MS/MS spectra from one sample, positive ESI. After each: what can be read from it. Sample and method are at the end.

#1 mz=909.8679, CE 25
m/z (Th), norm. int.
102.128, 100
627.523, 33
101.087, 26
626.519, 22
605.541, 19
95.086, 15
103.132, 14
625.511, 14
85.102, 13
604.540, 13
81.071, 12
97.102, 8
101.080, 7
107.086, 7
Tentative composition C57H114NO6+. The selected precursor is its M+1 isotope peak. RT = 999 s

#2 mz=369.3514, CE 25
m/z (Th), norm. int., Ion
369.352, 100, C27H45+ precursor
161.133, 34, C12H17+
147.117, 25, C11H15+
135.117, 22, C10H15+
95.086, 17, C7H11+
175.148, 17, C13H19+
109.102, 16, C8H13+
149.133, 15, C11H17+
81.071, 13, C6H9+
215.179, 10, C16H23+
163.148, 10, C12H19+
189.164, 9, C14H21+
243.211, 9, 
83.086, 9, C6H11+
Tentatively 5-beta-cholestan-3-beta,6-beta-diol, CC(C)CCCC(C)C1CCC2C3CC(O)C4CC(O)CCC4(C)C3CCC12C or a related isomer (C27H48O2, [M+H-2H2O]+). Likely class: Steroids and steroid derivatives. (p = 0.68). RT = 1006 s.
Candidates, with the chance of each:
Cholesterol, CC(C)CCCC(C)C1CCC2C3CC=C4CC(O)CCC4(C)C3CCC12C as [M+H-H2O]+, p=30%
5-beta-cholestan-3-beta,6-beta-diol, CC(C)CCCC(C)C1CCC2C3CC(O)C4CC(O)CCC4(C)C3CCC12C as [M+H-2H2O]+, p=5%
none of these, p=65%

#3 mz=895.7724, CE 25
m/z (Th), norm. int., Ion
895.773, 100, C56H104NaO6+ precursor
613.517, 6, 
591.534, 4, C36H72NaO4+
599.502, 3, C37H68NaO4+
611.501, 2, 
95.086, 2, C7H11+
639.531, 2, 
97.102, 2, C7H13+
627.532, 2, 
83.086, 2, C6H11+
81.071, 2, C6H9+
223.948, 2, 
109.101, 2, C8H13+
577.521, 2, 
Ion formula C56H104NaO6+; adduct and structure open. Likely class: Glycerolipids. (p = 0.98). RT = 1006 s

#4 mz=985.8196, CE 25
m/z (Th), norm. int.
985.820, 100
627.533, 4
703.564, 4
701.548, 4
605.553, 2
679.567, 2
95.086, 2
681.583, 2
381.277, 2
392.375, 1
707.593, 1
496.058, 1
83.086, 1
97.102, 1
Tentative composition C63H110NaO6+. RT = 1007 s

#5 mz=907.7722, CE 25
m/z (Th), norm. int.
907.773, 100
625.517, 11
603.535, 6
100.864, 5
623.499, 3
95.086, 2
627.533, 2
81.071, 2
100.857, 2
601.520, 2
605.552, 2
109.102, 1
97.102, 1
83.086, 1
Ion formula C57H104NaO6+; adduct and structure open. RT = 999 s

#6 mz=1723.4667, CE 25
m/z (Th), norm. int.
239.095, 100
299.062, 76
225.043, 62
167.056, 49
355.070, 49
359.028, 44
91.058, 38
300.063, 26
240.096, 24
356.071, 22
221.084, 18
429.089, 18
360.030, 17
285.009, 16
Reads as siloxane background ion. (p = 0.95). RT = 1004 s

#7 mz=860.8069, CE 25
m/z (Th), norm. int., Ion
563.541, 100, 
85.102, 92, C6H13+
587.542, 85, C39H71O3+
561.525, 66, 
97.102, 59, C7H13+
83.086, 54, C6H11+
81.071, 41, C6H9+
95.086, 39, C7H11+
601.518, 29, 
589.556, 28, 
109.102, 28, C8H13+
111.117, 25, C8H15+
123.117, 21, C9H15+
537.524, 20, 
Ion formula C55H106NO5+; adduct and structure open. Likely class: Glycerolipids. (p = 0.99). RT = 1007 s

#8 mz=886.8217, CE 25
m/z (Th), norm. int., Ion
85.102, 100, C6H13+
563.542, 95, C37H71O3+
587.542, 88, C39H71O3+
613.558, 79, C41H73O3+
83.086, 77, C6H11+
97.102, 74, C7H13+
95.086, 43, C7H11+
601.516, 36, 
109.102, 34, C8H13+
111.117, 32, C8H15+
81.071, 32, C6H9+
121.102, 31, C9H13+
184.074, 30, C9H12O4+•
537.522, 29, 
Likely formula C57H104O5 ([M+NH4]+, ion C57H108NO5+). (p = 0.88). RT = 1008 s

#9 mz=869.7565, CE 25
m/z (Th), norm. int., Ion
869.757, 100, C54H102NaO6+ precursor
599.501, 6, 
587.500, 5, 
613.516, 5, 
565.521, 5, 
577.521, 4, 
591.535, 4, C36H72NaO4+
95.086, 2, C7H11+
81.071, 1, C6H9+
83.086, 1, C6H11+
85.102, 1, C6H13+
109.102, 1, C8H13+
97.102, 1, C7H13+
123.117, 1, C9H15+
Ion formula C54H102NaO6+; adduct and structure open. (p = 0.93). RT = 1002 s

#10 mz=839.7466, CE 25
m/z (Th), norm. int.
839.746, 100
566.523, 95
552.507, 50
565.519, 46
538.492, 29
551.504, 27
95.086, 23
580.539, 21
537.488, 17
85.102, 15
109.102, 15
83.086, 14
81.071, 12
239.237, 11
Ion formula C53H100NaO5+; adduct and structure open. Another ion of the same compound would help confirm this. The spectrum may be mixed. RT = 1005 s

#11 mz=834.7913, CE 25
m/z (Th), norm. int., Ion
563.540, 100, 
535.510, 87, C35H67O3+
85.102, 75, C6H13+
561.526, 75, C37H69O3+
97.102, 66, C7H13+
83.086, 61, C6H11+
111.117, 42, C8H15+
549.488, 39, 
589.557, 35, C39H73O3+
575.505, 28, 
95.086, 28, C7H11+
81.071, 25, C6H9+
125.133, 15, C9H17+
109.102, 15, C8H13+
Ion formula C53H104NO5+; adduct and structure open. (p = 1.00). RT = 1004 s

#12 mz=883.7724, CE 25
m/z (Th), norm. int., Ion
883.773, 100, C55H104NaO6+ precursor
599.501, 6, 
627.532, 6, 
601.517, 5, 
577.520, 4, C35H70NaO4+
605.551, 4, C37H74NaO4+
579.535, 4, C35H72NaO4+
95.086, 2, C7H11+
109.102, 1, C8H13+
573.486, 1, 
83.086, 1, C6H11+
81.071, 1, C6H9+
551.504, 1, C33H68NaO4+
97.102, 1, C7H13+
Ion formula C55H104NaO6+; adduct and structure open. Likely class: Glycerolipids. (p = 0.98). RT = 1011 s

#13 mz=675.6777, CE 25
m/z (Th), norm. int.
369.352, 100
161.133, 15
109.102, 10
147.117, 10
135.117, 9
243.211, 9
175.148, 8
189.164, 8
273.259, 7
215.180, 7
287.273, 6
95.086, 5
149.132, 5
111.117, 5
By mass alone: 147.117 C11H15+, 135.117 C10H15+, 111.117 C8H15+, 109.102 C8H13+, 95.086 C7H11+. RT = 1009 s

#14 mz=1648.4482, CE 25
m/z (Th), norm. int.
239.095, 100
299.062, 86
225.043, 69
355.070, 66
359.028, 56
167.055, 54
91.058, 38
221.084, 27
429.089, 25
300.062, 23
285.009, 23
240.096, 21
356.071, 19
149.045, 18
Reads as siloxane background ion. (p = 0.95). RT = 998 s

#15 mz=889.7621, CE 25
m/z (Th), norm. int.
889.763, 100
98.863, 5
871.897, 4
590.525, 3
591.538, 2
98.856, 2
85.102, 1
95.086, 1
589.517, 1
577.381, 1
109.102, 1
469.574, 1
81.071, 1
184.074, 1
Ion formula C57H102NaO5+; adduct and structure open. Another ion of the same compound would help confirm this. RT = 1002 s

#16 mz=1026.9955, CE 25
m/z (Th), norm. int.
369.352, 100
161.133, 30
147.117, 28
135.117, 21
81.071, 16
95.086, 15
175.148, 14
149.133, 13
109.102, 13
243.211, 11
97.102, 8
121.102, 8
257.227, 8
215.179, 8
By mass alone: 149.133 C11H17+, 121.102 C9H13+, 109.102 C8H13+, 97.102 C7H13+, 95.086 C7H11+, 81.071 C6H9+. RT = 1010 s

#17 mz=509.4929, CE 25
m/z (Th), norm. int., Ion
85.102, 100, C6H13+
509.494, 56, C33H65O3+ precursor
99.117, 8, C7H15+
211.205, 7, 
113.133, 6, C8H17+
95.086, 5, C7H11+
80.003, 3, 
328.767, 3, 
Tentative composition C33H65O3+. A better scan would help confirm this. (p = 0.81). RT = 1006 s

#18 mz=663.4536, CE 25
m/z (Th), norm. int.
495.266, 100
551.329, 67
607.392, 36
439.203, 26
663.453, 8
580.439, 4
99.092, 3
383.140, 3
[M+H]+ of C42H63O4P, probably Tris(2,4-di-tert-butylphenyl)phosphate, CC(C)(C)c1ccc(OP(=O)(Oc2ccc(C(C)(C)C)cc2C(C)(C)C)Oc2ccc(C(C)(C)C)cc2C(C)(C)C)c(C(C)(C)C)c1. RT = 1004 s

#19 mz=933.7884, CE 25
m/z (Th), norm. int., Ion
933.788, 100, C59H106NaO6+ precursor
651.534, 6, C41H72NaO4+
629.550, 4, C39H74NaO4+
649.518, 3, 
627.534, 3, C39H72NaO4+
81.071, 2, C6H9+
95.086, 2, C7H11+
623.501, 2, 
625.517, 2, 
605.555, 1, C39H73O4+
109.102, 1, C8H13+
677.546, 1, 
83.086, 1, C6H11+
75.100, 1, 
Tentative composition C59H106NaO6+. RT = 1000 s

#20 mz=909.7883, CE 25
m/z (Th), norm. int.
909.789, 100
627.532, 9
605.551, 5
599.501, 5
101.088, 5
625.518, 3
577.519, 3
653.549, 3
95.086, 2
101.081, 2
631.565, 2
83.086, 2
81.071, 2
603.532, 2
Ion formula C57H106NaO6+; adduct and structure open. RT = 1010 s

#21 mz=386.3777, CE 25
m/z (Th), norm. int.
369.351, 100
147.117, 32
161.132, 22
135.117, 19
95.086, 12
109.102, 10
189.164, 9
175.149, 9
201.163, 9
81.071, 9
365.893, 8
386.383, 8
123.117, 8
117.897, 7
Ion formula C27H48N+; adduct and structure open. RT = 1008 s

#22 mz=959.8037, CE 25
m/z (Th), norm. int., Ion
959.804, 100, C61H108NaO6+ precursor
703.562, 4, 
677.550, 3, C43H74NaO4+
655.566, 2, C41H76NaO4+
95.086, 2, C7H11+
599.504, 2, C37H68NaO4+
81.071, 2, C6H9+
681.583, 2, 
675.534, 1, C43H72NaO4+
577.525, 1, 
627.537, 1, 
653.552, 1, 
551.502, 1, C33H68NaO4+
239.955, 1, 
Tentative composition C61H108NaO6+. Likely class: Glycerolipids. (p = 0.78). RT = 1003 s

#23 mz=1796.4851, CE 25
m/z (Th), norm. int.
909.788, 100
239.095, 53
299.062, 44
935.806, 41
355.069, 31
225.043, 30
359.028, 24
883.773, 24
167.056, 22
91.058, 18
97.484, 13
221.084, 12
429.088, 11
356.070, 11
Reads as siloxane background ion. A better scan would help confirm this. (p = 0.93) The spectrum may be mixed. RT = 1012 s

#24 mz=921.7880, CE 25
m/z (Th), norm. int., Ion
921.788, 100, C58H106NaO6+ precursor
639.532, 7, 
617.551, 5, C38H74NaO4+
625.513, 4, 
603.537, 2, C39H71O4+
95.086, 2, C7H11+
135.117, 1, C10H15+
81.071, 1, C6H9+
83.086, 1, C6H11+
653.548, 1, 
97.102, 1, C7H13+
111.117, 1, C8H15+
121.102, 1, C9H13+
611.500, 1, 
Ion formula C58H106NaO6+; adduct and structure open. Likely class: Glycerolipids. (p = 0.98). RT = 1005 s

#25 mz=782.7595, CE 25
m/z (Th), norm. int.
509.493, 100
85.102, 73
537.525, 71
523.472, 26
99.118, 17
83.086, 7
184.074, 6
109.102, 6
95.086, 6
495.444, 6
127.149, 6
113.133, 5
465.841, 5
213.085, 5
Ion formula C49H100NO5+; adduct and structure open. RT = 1006 s

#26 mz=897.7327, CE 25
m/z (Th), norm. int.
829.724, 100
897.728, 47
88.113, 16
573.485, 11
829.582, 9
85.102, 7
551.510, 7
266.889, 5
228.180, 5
Tentative composition C55H102KO6+. Another ion of the same compound would help confirm this. RT = 998 s

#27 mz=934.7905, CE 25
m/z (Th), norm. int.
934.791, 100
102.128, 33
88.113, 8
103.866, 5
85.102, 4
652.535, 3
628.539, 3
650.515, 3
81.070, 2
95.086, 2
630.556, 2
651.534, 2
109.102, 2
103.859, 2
Ion formula C59H106NaO6+; adduct and structure open. The selected precursor is its M+1 isotope peak. The spectrum may be mixed. RT = 1000 s

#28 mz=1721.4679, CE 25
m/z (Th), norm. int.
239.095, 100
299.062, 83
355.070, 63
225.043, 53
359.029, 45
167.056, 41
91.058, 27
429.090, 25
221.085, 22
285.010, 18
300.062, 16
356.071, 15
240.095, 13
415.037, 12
Reads as siloxane background ion. (p = 0.95). RT = 1004 s

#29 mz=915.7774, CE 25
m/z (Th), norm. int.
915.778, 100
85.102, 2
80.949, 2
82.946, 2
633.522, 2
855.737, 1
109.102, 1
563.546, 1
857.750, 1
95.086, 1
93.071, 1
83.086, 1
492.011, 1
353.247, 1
Ion formula C59H104NaO5+; adduct and structure open. Another ion of the same compound would help confirm this. RT = 1000 s

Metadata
Organism: Homo sapiens
Acquired on: Thermo Q Exactive Orbitrap
Sample: strain: RCC4; genotype: STBD1 knockdown (shSTBD1); extract: methanol-chloroform lipid extraction; method: positive ion mode; medium: DMEM with 10% fetal bovine serum; material: renal cancer cells
Dataset: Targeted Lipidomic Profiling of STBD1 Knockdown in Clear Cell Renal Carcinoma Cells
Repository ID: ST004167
